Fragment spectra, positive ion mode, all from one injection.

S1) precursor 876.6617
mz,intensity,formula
85.1013,188,C6H13+
87.0440,65,C4H7O2+
89.0598,999,C4H9O2+
97.1012,51,C7H13+
117.0910,159,C6H13O2+
133.0859,573,C6H13O3+
177.1119,171,C8H17O4+
299.2654,37,
373.6774,34,
Annotation: [M+NH4]+ of C44H90O15; a weak lead is CCCCCCCCCCCCCCCCOCCOCCOCCOCCOCCOCCOCCOCCOCCOCCOCCOCCOCCOCCO or something close to it. tR 6.8 min.
Candidates for C44H90O15 [M+NH4]+, with the chance of each: 0.43 CCCCCCCCCCCCCCCCOCCOCCOCCOCCOCCOCCOCCOCCOCCOCCOCCOCCOCCOCCO; 0.57 other

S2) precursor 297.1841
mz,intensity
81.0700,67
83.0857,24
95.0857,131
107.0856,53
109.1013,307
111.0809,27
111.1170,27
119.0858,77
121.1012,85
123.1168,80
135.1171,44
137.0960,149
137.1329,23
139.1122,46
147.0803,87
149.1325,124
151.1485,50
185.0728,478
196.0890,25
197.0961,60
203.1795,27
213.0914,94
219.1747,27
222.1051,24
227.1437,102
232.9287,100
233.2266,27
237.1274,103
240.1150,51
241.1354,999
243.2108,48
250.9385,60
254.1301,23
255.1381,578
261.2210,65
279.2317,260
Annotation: Neutral losses: C3H6 to 255.1381. Low-mass fragments fit 149.1325 C11H17+, 123.1168 C9H15+, 121.1012 C9H13+, 119.0858 C9H11+, 109.1013 C8H13+, 107.0856 C8H11+, 95.0857 C7H11+, 81.0700 C6H9+. No formula scored well. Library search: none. tR 5.0 min.

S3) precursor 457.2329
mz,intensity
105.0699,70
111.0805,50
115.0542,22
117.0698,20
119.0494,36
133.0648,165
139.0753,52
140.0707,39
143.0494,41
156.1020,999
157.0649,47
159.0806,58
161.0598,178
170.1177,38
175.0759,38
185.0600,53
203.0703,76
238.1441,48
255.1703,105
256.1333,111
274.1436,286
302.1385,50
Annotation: Ranked ion formulas (unconfirmed): C25H33N2O6+ 0.60. Assuming C25H33N2O6+: fragment formulas: 302.1385 C17H20NO4+, 274.1436 C16H20NO3+, 256.1333 C16H18NO2+, 255.1703 C13H23N2O3+, 238.1441 C13H20NO3+, 203.0703 C12H11O3+, 185.0600 C12H9O2+, 161.0598 C10H9O2+, 159.0806 C11H11O+, 157.0649 C11H9O+, 156.1020 C8H14NO2+, 143.0494 C10H7O+, 139.0753 C8H11O2+, 133.0648 C9H9O+, 111.0805 C7H11O+, 105.0699 C8H9+. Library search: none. tR 4.1 min.

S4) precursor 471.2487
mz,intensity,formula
105.0698,47,C8H9+
125.0961,33,
133.0648,99,C9H9O+
140.0705,42,C7H10NO2+
143.0494,31,
153.0912,37,
157.0646,30,
159.0806,37,
161.0598,126,C10H9O2+
170.1177,999,C9H16NO2+
175.0757,24,
185.0594,32,
203.0702,51,C12H11O3+
252.1591,40,
256.1334,86,C16H18NO2+
269.1858,81,C14H25N2O3+
274.1436,230,C16H20NO3+
302.1388,33,
Annotation: Ion formula probably C26H35N2O6+. This ion alone may not settle the call. tR 4.3 min.

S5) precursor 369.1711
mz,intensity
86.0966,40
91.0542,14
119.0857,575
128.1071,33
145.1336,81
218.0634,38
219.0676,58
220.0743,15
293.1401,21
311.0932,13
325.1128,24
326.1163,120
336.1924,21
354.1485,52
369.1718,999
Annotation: Ion C22H26NO2S+, likely [M+H]+ of C22H25NO2S; structure open. The selected precursor is its M+1 isotope peak. tR 5.6 min.

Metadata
Sample origin: Homo sapiens
Mass spectrometer: Q Exactive
Study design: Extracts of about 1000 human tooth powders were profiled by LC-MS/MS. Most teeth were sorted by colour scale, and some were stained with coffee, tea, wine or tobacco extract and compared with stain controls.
Extract: methanol-water (1:1)
Clinical group: no disease reported
Material: tooth powder
Method: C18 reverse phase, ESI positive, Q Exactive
Dataset: phase2 1000 teeth
